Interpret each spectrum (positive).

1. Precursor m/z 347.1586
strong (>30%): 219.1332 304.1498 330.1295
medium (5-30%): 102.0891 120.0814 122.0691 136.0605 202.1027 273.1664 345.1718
Losses from the precursor: NH3 to 330.1295, HNCO to 304.1498. RT = 297 s

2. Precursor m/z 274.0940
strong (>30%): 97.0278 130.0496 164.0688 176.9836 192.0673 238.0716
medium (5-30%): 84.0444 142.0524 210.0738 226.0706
Best ion formula, uncertain: C11H16NO7+. RT = 116 s.
Fragment ions: 84.0444: C4H6NO+ | 97.0278: C5H5O2+ | 130.0496: C5H8NO3+ | 192.0673: C10H10NO3+ | 226.0706: C10H12NO5+ | 238.0716: C11H12NO5+

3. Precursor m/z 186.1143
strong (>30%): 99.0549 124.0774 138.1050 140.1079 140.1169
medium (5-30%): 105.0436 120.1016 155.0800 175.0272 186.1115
Likely formula C9H15NO3 ([M+H]+, ion C9H16NO3+). Much of the strong signal is not assigned to this ion. RT = 290 s

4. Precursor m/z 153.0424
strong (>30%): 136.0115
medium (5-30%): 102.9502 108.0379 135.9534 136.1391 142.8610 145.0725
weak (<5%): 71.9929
Best ion formula, uncertain: C5H5N4O2+. Much of the strong signal is not assigned to this ion. RT = 306 s

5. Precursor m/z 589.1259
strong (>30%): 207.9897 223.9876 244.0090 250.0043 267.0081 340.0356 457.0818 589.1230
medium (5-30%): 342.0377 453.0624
Losses from the precursor: C5H8O4 to 457.0818. RT = 264 s

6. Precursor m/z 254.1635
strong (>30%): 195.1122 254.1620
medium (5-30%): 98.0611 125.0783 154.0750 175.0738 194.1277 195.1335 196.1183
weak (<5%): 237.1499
Unknown. RT = 303 s

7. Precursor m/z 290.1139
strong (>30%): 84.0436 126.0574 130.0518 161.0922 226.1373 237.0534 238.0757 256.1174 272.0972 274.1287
No annotation. RT = 113 s

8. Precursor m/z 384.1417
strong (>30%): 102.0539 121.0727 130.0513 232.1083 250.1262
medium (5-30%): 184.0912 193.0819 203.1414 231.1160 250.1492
Low-mass fragments fit 102.0539 C4H8NO2+. RT = 309 s

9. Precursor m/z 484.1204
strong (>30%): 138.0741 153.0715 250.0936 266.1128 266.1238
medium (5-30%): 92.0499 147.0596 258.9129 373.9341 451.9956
Not annotated. RT = 200 s

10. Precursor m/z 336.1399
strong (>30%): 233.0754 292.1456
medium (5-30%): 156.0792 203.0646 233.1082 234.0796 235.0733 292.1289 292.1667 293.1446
Losses from the precursor: CO2 to 292.1456. Ranked ion formulas (unconfirmed): C16H22N3O3S+ (72% of fragment height). RT = 305 s

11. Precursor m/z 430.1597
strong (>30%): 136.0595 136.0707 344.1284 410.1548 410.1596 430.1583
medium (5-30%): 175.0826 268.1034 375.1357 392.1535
Losses from the precursor: C6H10O5 to 268.1034. RT = 278 s

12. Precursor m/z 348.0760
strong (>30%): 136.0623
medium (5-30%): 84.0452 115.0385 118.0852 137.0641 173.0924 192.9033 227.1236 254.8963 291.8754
Low-mass fragments fit 118.0852 C5H12NO2+, 84.0452 C4H6NO+. RT = 264 s

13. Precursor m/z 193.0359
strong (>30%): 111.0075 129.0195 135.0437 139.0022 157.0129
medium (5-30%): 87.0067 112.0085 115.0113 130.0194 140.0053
Tentatively Citric acid, O=C(O)CC(O)(CC(=O)O)C(=O)O (C6H8O7, [M+H]+). RT = 97 s.
Ranked candidates for C6H8O7 [M+H]+: Citric acid, O=C(O)CC(O)(CC(=O)O)C(=O)O: 0.57 | not listed: 0.43
Fragment ions: 87.0067: C3H3O3+ | 111.0075: C5H3O3+ | 129.0195: C5H5O4+ | 157.0129: C6H5O5+

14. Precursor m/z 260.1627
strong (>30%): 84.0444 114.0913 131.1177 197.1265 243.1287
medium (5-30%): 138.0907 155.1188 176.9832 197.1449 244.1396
Likely formula C11H21N3O4 ([M+H]+, ion C11H22N3O4+). Class: Carboxylic acids and derivatives. RT = 181 s.
Ranked candidates for C11H21N3O4 [M+H]+: CC(=O)NCCCCNC(=O)CCC(N)C(=O)O (in silico): 0.11 | NC(=O)CCCCCNC(=O)CCC(N)C(=O)O (in silico): 0.06 | not listed: 0.83
Fragment ions: 84.0444: C4H6NO+ | 114.0913: C6H12NO+ | 131.1177: C6H15N2O+ | 138.0907: C8H12NO+ | 155.1188: C8H15N2O+ | 197.1265: C10H17N2O2+

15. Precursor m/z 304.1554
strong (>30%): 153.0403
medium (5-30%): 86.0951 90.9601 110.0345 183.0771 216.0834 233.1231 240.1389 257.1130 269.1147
Losses from the precursor: H2O + NH3 to 269.1147, CH2O2 + H2O to 240.1389. Low-mass fragments fit 86.0951 C5H12N+. RT = 128 s

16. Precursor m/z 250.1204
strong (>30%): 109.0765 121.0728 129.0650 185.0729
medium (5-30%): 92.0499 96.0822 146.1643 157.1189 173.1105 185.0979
Best ion formula, uncertain: C12H16N3O3+. RT = 270 s.
Fragment ions: 92.0499: C6H6N+ | 96.0822: C6H10N+ | 109.0765: C6H9N2+ | 129.0650: C5H9N2O2+ | 185.0729: C11H9N2O+

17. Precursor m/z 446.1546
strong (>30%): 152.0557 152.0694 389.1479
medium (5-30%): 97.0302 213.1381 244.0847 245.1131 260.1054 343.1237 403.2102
Low-mass fragments fit 97.0302 C5H5O2+. RT = 282 s

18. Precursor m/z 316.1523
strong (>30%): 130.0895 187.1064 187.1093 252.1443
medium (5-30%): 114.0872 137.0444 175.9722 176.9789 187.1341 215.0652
Losses from the precursor: C5H7NO3 to 187.1093, C5H7NO3 to 187.1064. RT = 274 s

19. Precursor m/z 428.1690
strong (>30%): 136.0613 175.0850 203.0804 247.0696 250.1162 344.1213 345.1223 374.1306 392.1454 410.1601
Losses from the precursor: 2 H2O to 392.1454, 3 H2O to 374.1306. Ranked ion formulas (unconfirmed): C18H26N3O9+ (85% of fragment height). RT = 273 s

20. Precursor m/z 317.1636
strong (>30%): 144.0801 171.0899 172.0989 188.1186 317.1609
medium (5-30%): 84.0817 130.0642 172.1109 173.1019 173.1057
Losses from the precursor: C5H7NO3 to 188.1186. Low-mass fragments fit 84.0817 C5H10N+. RT = 158 s

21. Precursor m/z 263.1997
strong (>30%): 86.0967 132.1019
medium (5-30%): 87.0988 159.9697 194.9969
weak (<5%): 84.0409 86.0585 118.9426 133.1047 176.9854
The ion at 132.1019 would be the monomer if this is a proton-bound dimer. Low-mass fragments fit 86.0967 C5H12N+. Ranked ion formulas (unconfirmed): C12H27N2O4+ (42% of fragment height). RT = 133 s

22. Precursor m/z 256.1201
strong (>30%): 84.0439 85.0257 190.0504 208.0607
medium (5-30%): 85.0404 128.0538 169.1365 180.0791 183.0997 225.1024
Low-mass fragments fit 85.0404 C3H5N2O+. Ranked ion formulas (unconfirmed): C12H18NO5+ (55% of fragment height). RT = 313 s

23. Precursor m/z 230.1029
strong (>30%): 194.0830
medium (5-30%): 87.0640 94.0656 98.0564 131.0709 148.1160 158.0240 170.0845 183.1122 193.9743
Ranked ion formulas (unconfirmed): C10H16NO5+ (31% of fragment height). RT = 176 s

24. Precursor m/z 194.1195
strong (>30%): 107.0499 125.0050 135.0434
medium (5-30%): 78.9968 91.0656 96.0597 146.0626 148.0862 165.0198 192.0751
Likely formula C11H15NO2 ([M+H]+, ion C11H16NO2+). Much of the strong signal is not assigned to this ion. RT = 128 s

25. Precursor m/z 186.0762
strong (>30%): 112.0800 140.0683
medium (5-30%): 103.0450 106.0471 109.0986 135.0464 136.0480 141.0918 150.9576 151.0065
Losses from the precursor: CH2O2 to 140.0683. RT = 204 s

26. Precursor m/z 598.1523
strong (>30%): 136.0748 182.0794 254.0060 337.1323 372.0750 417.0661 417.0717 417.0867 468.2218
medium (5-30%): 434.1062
Not annotated. RT = 144 s

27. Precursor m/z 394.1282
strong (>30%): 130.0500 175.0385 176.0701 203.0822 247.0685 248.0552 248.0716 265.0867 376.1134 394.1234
Losses from the precursor: H2O to 376.1134. Ranked ion formulas (unconfirmed): C17H20N3O8+ (100% of fragment height); C18H24N3O3S2+ (100% of fragment height). RT = 280 s

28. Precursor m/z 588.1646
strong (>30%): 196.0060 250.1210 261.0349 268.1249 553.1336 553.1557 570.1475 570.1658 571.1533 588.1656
Losses from the precursor: H2O to 570.1475. RT = 112 s

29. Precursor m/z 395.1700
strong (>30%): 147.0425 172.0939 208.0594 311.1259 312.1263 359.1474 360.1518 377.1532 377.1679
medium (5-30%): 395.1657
Losses from the precursor: 2 H2O to 359.1474. RT = 136 s

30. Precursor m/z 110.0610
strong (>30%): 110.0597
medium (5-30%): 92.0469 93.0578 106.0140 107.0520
Likely formula C6H7NO ([M+H]+, ion C6H8NO+). RT = 163 s

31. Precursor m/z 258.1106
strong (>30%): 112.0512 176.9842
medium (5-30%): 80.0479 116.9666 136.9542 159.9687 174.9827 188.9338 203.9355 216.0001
Best ion formula, uncertain: C10H16N3O5+. RT = 239 s.
Fragment ions: 80.0479: C5H6N+ | 112.0512: C4H6N3O+

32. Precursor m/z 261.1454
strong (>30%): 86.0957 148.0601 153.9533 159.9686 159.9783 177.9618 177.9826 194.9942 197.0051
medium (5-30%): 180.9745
Low-mass fragments fit 86.0957 C5H12N+. RT = 229 s

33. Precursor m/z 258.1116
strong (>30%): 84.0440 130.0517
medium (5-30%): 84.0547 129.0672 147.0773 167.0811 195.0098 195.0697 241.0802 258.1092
Best ion formula, uncertain: C10H16N3O5+. Class: Carboxylic acids and derivatives. RT = 99 s.
Fragment ions: 84.0440: C4H6NO+ | 84.0547: C3H6N3+ | 129.0672: C5H9N2O2+ | 130.0517: C5H8NO3+ | 147.0773: C5H11N2O3+ | 167.0811: C8H11N2O2+ | 241.0802: C10H13N2O5+ | 258.1092: precursor

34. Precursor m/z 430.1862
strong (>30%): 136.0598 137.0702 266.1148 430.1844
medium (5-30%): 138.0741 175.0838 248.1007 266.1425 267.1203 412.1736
Losses from the precursor: H2O to 412.1736. RT = 127 s
